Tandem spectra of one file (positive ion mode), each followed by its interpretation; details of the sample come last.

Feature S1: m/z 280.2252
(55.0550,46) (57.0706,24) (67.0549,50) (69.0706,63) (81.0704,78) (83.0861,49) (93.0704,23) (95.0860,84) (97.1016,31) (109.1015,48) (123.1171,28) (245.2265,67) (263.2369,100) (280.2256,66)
Best ion formula, uncertain: C15H31NNaO2+. Confidence 0.63. The spectrum may be mixed. Observed at 8.2 min. Collision energy 40.
Annotated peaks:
  280.2256 precursor
  123.1171 C9H15+
  109.1015 C8H13+
  97.1016 C7H13+
  95.0860 C7H11+
  93.0704 C7H9+
  83.0861 C6H11+
  81.0704 C6H9+
  69.0706 C5H9+
  67.0549 C5H7+
  57.0706 C4H9+
  55.0550 C4H7+

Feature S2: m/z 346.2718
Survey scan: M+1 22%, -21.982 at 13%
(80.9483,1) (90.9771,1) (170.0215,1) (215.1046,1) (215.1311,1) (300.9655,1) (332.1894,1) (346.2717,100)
The ion is C20H37NNaO2+. This ion alone may not settle the call. Observed at 8.2 min. Collision energy 40.

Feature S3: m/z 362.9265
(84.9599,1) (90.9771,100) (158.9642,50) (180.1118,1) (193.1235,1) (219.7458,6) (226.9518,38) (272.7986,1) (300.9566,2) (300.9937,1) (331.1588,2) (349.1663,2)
Likely inorganic or metal-containing ion. Confidence 0.80. Observed at 8.2 min. Collision energy 40.

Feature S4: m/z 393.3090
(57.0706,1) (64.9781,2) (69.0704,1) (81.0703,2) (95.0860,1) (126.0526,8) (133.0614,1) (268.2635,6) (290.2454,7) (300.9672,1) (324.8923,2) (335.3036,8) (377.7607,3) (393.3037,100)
Small ions: 95.0860 C7H11+, 81.0703 C6H9+, 69.0704 C5H9+, 57.0706 C4H9+. Formula: undetermined. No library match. The spectrum may be mixed. Observed at 8.2 min. Collision energy 40.

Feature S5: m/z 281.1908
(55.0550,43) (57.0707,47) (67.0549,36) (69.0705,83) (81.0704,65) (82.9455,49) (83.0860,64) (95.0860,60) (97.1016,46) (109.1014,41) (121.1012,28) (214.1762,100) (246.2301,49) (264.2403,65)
Small ions: 121.1012 C9H13+, 109.1014 C8H13+, 97.1016 C7H13+, 95.0860 C7H11+, 83.0860 C6H11+, 81.0704 C6H9+, 69.0705 C5H9+, 67.0549 C5H7+, 57.0707 C4H9+, 55.0550 C4H7+. Formula: undetermined. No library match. The spectrum may be mixed. Observed at 8.2 min. Collision energy 40.

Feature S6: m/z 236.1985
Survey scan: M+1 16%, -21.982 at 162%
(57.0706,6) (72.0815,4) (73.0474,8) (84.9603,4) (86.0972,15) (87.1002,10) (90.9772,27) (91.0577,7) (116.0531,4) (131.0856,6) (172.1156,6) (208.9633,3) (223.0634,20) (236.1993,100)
The ion is C13H27NNaO+. This ion alone may not settle the call. Observed at 8.2 min. Collision energy 40.

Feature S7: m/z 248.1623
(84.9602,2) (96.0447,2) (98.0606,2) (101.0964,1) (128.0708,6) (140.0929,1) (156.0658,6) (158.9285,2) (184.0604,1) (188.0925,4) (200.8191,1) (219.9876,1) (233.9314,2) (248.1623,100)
Small ions: 140.0929 C5H10N5+, 128.0708 C6H10NO2+, 101.0964 C6H13O+, 98.0606 C5H8NO+, 96.0447 C5H6NO+. Formula: undetermined. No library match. The spectrum may be mixed. Observed at 8.2 min. Collision energy 40.

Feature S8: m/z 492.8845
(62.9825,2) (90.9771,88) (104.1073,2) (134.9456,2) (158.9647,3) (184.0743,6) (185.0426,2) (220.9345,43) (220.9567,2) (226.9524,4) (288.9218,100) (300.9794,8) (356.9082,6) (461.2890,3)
Likely inorganic or metal-containing ion. Confidence 0.80. The spectrum may be mixed. Observed at 8.2 min. Collision energy 40.

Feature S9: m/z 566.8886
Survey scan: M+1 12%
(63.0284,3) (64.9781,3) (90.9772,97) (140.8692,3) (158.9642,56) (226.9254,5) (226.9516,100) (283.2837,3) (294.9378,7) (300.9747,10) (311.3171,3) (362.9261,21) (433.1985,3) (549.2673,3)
Likely inorganic or metal-containing ion. Confidence 0.80. Observed at 8.2 min. Collision energy 40.

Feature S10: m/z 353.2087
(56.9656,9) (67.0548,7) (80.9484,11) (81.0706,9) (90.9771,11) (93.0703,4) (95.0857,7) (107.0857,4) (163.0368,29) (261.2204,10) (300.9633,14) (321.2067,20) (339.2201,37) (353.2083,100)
Small ions: 107.0857 C8H11+, 95.0857 C7H11+, 93.0703 C7H9+, 81.0706 C6H9+, 67.0548 C5H7+. Formula: undetermined. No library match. The spectrum may be mixed. Observed at 8.3 min. Collision energy 40.

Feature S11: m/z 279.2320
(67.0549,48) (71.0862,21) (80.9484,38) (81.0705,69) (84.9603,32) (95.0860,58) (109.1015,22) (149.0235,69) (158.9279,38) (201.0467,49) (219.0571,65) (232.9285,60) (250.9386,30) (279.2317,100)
The ion is C18H31O2+. The spectrum may be mixed. Observed at 8.3 min. Collision energy 40.

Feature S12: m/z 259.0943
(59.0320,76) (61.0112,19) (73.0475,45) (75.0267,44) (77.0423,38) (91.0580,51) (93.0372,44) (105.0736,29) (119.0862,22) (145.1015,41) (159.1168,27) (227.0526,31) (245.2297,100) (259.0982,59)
Small ions: 159.1168 C12H15+, 145.1015 C11H13+, 119.0862 C9H11+. Formula: undetermined. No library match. The spectrum may be mixed. Observed at 8.3 min. Collision energy 40.

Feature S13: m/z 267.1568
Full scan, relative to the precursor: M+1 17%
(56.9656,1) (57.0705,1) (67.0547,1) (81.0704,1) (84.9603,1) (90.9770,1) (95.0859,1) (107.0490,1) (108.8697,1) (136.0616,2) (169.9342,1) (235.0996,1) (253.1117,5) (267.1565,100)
Likely formula C13H24O4 ([M+Na]+, ion C13H24NaO4+). Observed at 8.3 min. Collision energy 40.

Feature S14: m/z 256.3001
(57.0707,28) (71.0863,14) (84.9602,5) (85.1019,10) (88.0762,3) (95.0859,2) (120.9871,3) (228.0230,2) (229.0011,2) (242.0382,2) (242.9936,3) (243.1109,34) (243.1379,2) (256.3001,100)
Best ion formula, uncertain: C17H38N+. Likely class: Organonitrogen compounds. Confidence 0.65. The spectrum may be mixed. Observed at 8.3 min. Collision energy 40.
Annotated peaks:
  256.3001 precursor
  85.1019 C6H13+
  71.0863 C5H11+
  57.0707 C4H9+

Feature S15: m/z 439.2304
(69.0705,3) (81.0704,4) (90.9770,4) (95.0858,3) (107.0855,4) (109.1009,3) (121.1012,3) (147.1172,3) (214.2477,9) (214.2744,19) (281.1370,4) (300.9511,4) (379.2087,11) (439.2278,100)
Small ions: 147.1172 C11H15+, 121.1012 C9H13+, 109.1009 C8H13+, 107.0855 C8H11+, 95.0858 C7H11+, 81.0704 C6H9+, 69.0705 C5H9+. Formula: undetermined. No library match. The spectrum may be mixed. Observed at 8.3 min. Collision energy 40.

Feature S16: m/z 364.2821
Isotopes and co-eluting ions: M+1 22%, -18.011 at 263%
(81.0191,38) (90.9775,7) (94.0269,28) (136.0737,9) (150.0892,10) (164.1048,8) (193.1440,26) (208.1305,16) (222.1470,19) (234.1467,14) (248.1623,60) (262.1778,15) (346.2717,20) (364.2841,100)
Neutral losses: H2O to 346.2717. Ranked ion formulas (unconfirmed): C20H39NNaO3+ 0.18. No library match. Observed at 8.3 min. Collision energy 40.

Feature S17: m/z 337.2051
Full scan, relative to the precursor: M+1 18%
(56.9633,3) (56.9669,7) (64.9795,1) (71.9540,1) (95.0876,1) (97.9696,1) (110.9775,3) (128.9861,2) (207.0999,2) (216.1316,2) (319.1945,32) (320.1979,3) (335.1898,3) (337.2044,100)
Neutral losses: H2O to 319.1945. Ranked ion formulas (unconfirmed): C16H33O5S+ 0.10. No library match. Observed at 8.3 min. Collision energy 40.

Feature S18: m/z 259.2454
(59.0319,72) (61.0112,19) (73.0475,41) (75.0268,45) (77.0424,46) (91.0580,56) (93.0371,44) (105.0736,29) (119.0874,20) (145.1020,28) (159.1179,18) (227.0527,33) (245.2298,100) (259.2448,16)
Formula: undetermined. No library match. The spectrum may be mixed. Observed at 8.3 min. Collision energy 40.

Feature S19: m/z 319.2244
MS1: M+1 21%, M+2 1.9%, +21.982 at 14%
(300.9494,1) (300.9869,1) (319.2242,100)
The ion is C18H32NaO3+. This ion alone may not settle the call. Observed at 8.3 min. Collision energy 40.

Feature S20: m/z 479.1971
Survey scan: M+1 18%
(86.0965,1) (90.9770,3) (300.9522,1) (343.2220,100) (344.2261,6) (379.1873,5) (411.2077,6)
Formula: undetermined. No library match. Observed at 8.3 min. Collision energy 40.

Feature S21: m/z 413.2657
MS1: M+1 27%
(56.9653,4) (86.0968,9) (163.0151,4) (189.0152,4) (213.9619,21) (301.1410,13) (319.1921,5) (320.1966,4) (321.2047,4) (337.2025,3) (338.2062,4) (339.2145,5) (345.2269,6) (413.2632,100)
Small ions: 86.0968 C5H12N+. Formula: undetermined. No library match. Observed at 8.3 min. Collision energy 40.

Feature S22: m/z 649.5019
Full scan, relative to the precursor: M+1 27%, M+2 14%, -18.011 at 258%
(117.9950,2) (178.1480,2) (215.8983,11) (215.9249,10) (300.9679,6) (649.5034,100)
Likely inorganic or metal-containing ion. Confidence 0.65. Observed at 8.3 min. Collision energy 40.

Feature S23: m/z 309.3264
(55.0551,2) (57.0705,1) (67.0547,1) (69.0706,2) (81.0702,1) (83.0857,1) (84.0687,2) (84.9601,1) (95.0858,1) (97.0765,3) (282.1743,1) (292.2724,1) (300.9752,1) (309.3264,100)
Likely formula C20H40N2 ([M+H]+, ion C20H41N2+). Confidence 0.89. The spectrum may be mixed. Observed at 8.3 min. Collision energy 40.
Annotated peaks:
  309.3264 precursor
  97.0765 C5H9N2+
  95.0858 C7H11+
  83.0857 C6H11+
  81.0702 C6H9+
  69.0706 C5H9+
  67.0547 C5H7+
  57.0705 C4H9+
  55.0551 C4H7+
Possible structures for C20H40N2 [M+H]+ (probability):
  2-heptadecyl-4,5-dihydro-1H-imidazole, CCCCCCCCCCCCCCCCCC1=NCCN1 (0.28)
  2-(15-methylhexadecyl)-4,5-dihydro-1H-imidazole, CC(C)CCCCCCCCCCCCCCC1=NCCN1 (0.08)
  something else (0.64)

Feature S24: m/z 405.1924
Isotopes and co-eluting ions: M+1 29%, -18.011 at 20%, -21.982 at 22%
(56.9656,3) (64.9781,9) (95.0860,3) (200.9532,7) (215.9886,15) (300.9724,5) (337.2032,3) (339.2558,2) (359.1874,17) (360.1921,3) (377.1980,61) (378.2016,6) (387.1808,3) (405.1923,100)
Neutral losses: CO to 377.1980, CH2O2 to 359.1874. Formula: undetermined. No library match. Observed at 8.3 min. Collision energy 40.

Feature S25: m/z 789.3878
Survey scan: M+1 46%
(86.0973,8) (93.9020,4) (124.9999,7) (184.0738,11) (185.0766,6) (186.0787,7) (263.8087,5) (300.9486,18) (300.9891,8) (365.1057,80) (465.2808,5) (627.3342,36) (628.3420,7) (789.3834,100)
Neutral losses: C6H10O5 to 627.3342. Small ions: 86.0973 C5H12N+. Formula: undetermined. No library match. Observed at 8.3 min. Collision energy 40.

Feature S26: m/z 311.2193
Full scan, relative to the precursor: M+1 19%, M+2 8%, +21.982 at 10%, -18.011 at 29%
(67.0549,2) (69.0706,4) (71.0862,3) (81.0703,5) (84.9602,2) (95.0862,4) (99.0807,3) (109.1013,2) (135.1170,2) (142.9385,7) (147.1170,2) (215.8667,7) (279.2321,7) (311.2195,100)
Likely formula C16H32O4 ([M+Na]+, ion C16H32NaO4+). A better scan would help confirm this. Confidence 0.75. Observed at 8.3 min. Collision energy 40.
Annotated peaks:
  311.2195 precursor
  147.1170 C11H15+
  135.1170 C10H15+
  109.1013 C8H13+
  99.0807 C6H11O+
  95.0862 C7H11+
  81.0703 C6H9+
  71.0862 C5H11+
  69.0706 C5H9+
  67.0549 C5H7+

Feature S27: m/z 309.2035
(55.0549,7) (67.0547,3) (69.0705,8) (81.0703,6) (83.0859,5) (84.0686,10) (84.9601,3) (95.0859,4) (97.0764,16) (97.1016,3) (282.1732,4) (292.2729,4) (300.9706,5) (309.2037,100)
Best ion formula, uncertain: C16H30NaO4+. A better scan would help confirm this. The spectrum may be mixed. Observed at 8.3 min. Collision energy 40.

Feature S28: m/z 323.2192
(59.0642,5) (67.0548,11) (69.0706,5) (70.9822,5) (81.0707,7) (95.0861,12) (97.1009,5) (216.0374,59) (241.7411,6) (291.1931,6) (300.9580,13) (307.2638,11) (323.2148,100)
Best ion formula, uncertain: C17H32NaO4+. This ion alone may not settle the call. The spectrum may be mixed. Observed at 8.3 min. Collision energy 40.

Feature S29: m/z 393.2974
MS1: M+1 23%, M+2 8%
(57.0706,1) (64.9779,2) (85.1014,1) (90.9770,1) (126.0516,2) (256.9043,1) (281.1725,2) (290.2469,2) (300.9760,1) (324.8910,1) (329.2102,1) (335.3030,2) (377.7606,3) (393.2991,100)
Small ions: 85.1014 C6H13+, 57.0706 C4H9+. Formula: undetermined. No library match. Observed at 8.3 min. Collision energy 40.

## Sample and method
Sample origin: Triticum aestivum
MS platform: Thermo Q Exactive HF-X Orbitrap
Sample metadata: strain: Zhengmai 7698; method: positive polarity, C18; extract: 80% methanol; material: grain; chromatography: Reversed phase; Thermo Hypersil GOLD C18 (100 x 2.1mm, 1.9um); sample source: wheat grains
Study: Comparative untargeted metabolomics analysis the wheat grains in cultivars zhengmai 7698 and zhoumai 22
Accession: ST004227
